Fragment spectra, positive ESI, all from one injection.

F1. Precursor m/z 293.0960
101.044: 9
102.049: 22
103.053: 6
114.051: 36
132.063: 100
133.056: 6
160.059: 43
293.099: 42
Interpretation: Best ion formula, uncertain: C10H17N2O8+. This scan alone may not settle the call. Eluted at 5.2 min.

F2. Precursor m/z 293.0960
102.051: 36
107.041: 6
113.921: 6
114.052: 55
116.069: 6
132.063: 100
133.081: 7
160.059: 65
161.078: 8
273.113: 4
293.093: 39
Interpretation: Best ion formula, uncertain: C10H17N2O8+. This scan alone may not settle the call. Eluted at 5.3 min.

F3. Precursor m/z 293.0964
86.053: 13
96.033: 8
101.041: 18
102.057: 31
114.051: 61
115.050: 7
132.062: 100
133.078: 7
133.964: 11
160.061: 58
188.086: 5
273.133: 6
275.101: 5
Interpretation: Ion formula C10H17N2O8+; adduct and structure open. This scan alone may not settle the call. Eluted at 5.4 min.

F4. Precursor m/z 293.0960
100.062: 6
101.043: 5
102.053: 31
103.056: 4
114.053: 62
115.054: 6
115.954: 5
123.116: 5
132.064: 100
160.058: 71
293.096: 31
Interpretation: Best structure, with high confidence: EDTA, O=C(O)CN(CCN(CC(=O)O)CC(=O)O)CC(=O)O (C10H16N2O8, [M+H]+). Eluted at 5.4 min.

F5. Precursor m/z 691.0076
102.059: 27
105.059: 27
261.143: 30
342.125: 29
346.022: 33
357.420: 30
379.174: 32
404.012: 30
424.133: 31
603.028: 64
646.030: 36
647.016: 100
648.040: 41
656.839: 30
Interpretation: Losses from the precursor: CO2 to 647.016. Eluted at 5.5 min.

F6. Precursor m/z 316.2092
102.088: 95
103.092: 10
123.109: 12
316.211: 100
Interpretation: Best ion formula, uncertain: C16H30NO5+. This scan alone may not settle the call. Eluted at 5.5 min.

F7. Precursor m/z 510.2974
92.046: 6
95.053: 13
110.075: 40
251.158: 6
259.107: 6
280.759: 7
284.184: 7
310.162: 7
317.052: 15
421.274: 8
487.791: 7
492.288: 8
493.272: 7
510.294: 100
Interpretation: Losses from the precursor: NH3 to 493.272, H2O to 492.288. Eluted at 5.5 min.

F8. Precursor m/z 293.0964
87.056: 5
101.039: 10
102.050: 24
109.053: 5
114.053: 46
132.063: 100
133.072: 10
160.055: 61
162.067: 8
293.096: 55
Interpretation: Ion formula C10H17N2O8+; adduct and structure open. This scan alone may not settle the call. Eluted at 5.7 min.

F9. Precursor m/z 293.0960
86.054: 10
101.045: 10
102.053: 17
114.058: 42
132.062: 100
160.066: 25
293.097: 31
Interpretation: Best ion formula, uncertain: C10H17N2O8+. This scan alone may not settle the call. Eluted at 6.3 min.

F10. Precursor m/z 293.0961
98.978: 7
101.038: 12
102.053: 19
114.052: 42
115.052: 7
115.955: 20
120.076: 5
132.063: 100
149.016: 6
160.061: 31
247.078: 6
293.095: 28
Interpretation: Ion formula C10H17N2O8+; adduct and structure open. This scan alone may not settle the call. Eluted at 6.6 min.

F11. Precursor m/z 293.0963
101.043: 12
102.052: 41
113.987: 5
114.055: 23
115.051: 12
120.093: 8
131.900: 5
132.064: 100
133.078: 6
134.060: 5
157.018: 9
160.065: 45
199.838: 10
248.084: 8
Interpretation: [M+H]+ of C10H16N2O8, probably EDTA, O=C(O)CN(CCN(CC(=O)O)CC(=O)O)CC(=O)O. This scan alone may not settle the call. Eluted at 6.7 min.
Fragment ions: 114.055 = C5H8NO2+; 132.064 = C5H10NO3+; 134.060 = C8H8NO+
Structure candidates for C10H16N2O8 [M+H]+, most likely first: EDTA, O=C(O)CN(CCN(CC(=O)O)CC(=O)O)CC(=O)O (77%); something else (23%)

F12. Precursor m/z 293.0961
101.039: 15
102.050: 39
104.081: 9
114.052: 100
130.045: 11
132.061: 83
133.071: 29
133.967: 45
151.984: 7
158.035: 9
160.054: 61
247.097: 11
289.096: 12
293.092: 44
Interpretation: Ion formula C10H17N2O8+; adduct and structure open. This scan alone may not settle the call. Some main peaks are unassigned, so the spectrum may be mixed. Eluted at 6.7 min.

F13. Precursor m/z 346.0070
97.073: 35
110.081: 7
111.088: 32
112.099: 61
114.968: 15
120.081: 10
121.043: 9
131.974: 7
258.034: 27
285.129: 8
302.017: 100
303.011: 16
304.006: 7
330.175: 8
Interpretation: Losses from the precursor: CO2 to 302.017. Low-mass fragments fit 120.081 C8H10N+. Eluted at 6.8 min.

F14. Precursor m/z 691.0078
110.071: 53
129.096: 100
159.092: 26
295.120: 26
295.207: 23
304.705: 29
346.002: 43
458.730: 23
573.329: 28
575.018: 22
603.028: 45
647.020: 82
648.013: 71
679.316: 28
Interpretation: Losses from the precursor: CO2 to 647.020. Eluted at 6.9 min.

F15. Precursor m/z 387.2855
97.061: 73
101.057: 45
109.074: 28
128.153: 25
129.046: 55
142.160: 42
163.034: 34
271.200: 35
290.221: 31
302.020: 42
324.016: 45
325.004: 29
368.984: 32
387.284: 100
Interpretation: Best ion formula, uncertain: C25H39O3+. Some main peaks are unassigned, so the spectrum may be mixed. Eluted at 7.2 min.

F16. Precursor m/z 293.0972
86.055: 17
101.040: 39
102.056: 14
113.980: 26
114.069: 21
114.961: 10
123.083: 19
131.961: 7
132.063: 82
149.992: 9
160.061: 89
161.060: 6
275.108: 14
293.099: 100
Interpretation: [M+H]+ of C10H16N2O8; best candidate, uncertain: EDTA, O=C(O)CN(CCN(CC(=O)O)CC(=O)O)CC(=O)O. Eluted at 7.2 min.

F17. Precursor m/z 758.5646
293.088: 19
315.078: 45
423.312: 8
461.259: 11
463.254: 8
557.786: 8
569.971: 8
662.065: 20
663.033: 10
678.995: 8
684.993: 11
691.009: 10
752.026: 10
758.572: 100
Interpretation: Best ion formula, uncertain: C42H81NO8P+. This scan alone may not settle the call. Eluted at 7.3 min.

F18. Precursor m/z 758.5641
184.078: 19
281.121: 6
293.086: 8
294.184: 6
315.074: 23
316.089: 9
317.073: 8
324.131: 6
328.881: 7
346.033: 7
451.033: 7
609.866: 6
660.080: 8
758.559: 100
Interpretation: Best ion formula, uncertain: C42H81NO8P+. Eluted at 7.5 min.

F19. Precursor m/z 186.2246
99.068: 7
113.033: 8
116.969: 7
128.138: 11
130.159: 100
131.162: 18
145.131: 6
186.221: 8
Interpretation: No confident match or formula. Eluted at 7.5 min.

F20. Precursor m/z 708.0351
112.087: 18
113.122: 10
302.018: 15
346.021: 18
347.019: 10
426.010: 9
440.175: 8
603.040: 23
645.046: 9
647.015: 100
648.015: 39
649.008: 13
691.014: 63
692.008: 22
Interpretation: Losses from the precursor: NH3 to 691.014, C2H4O2 to 648.015. Eluted at 7.7 min.

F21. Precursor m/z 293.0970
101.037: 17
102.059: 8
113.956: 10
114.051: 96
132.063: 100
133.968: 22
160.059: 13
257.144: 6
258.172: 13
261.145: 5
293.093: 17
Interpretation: Ion C10H17N2O8+, likely [M+H]+ of C10H16N2O8; structure open. Eluted at 7.8 min.

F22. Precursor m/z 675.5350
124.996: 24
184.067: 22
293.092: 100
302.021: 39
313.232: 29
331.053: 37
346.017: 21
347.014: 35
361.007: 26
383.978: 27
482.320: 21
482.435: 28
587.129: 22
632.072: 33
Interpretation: Best ion formula, uncertain: C37H76N2O6P+. This scan alone may not settle the call. Eluted at 7.9 min.

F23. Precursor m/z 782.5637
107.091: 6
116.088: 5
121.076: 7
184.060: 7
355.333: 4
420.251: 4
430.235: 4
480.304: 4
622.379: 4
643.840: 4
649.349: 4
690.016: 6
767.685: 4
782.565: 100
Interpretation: Best ion formula, uncertain: C44H81NO8P+. This scan alone may not settle the call. Eluted at 8.0 min.

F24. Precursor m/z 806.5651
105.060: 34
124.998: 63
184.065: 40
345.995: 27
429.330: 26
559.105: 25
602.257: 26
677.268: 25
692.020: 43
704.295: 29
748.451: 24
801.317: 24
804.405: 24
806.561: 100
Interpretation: Best ion formula, uncertain: C46H81NO8P+. This scan alone may not settle the call. Some main peaks are unassigned, so the spectrum may be mixed. Eluted at 8.1 min.

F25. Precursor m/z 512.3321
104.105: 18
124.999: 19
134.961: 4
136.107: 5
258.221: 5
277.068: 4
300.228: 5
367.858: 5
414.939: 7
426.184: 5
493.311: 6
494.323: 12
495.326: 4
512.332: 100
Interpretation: Best ion formula, uncertain: C24H51NO8P+. Eluted at 8.2 min.

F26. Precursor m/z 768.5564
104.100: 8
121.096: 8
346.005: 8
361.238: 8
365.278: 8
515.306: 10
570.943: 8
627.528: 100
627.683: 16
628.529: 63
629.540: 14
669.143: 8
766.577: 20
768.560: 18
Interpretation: Best ion formula, uncertain: C43H78NO10+. Eluted at 8.3 min.
Fragment ions: 361.238 = C22H33O4+; 627.528 = C41H71O4+; 628.529 = C40H70NO4+; 768.560 = C43H78NO10+ precursor

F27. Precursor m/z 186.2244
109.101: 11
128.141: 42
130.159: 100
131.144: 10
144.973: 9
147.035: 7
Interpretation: No confident match or formula. Eluted at 8.3 min.

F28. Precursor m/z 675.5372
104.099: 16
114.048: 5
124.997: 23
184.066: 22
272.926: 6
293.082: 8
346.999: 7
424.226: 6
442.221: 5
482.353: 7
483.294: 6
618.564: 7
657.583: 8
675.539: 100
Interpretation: Best ion formula, uncertain: C37H76N2O6P+. Eluted at 8.4 min.

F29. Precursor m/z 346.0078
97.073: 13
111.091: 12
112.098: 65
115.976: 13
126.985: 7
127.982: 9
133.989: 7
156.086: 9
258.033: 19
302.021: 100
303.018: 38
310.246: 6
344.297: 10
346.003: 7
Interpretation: Losses from the precursor: CO2 to 302.021. Low-mass fragments fit 111.091 C6H11N2+. Eluted at 8.4 min.

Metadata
Organism: Homo sapiens
Instrument: micrOTOF-Q II
Study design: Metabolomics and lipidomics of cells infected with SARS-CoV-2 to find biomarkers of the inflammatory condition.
Method: HPLC-MS, micrOTOF-Q II
Dataset: Study on the metabolomics and lipidomics approach of cells infected by SARS-CoV-2 virus (Brazil)
Accession: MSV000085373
